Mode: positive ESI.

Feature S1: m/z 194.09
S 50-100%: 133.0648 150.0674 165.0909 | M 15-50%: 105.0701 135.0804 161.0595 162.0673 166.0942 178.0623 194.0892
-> Tentative composition C11H13O3+. What was isolated is the M+1 isotope of that ion. RT 227 s.

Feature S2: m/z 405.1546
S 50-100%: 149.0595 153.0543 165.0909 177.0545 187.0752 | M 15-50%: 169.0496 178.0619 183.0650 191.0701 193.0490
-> Not annotated. RT 227 s.

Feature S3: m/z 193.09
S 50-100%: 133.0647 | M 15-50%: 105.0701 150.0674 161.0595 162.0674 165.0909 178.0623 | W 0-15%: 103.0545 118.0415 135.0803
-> Not annotated. RT 228 s.

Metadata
Sample origin: Euphorbiaceae
MS platform: Q-Exactive Plus
Preparation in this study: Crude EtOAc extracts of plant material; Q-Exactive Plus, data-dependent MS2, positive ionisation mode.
Material: plant crude extract
Extract: ethyl acetate
Setting: New Caledonia
Method: Q-Exactive Plus, ddMS2, positive mode
Dataset: New Caledonian Euphorbiaceae part1
MassIVE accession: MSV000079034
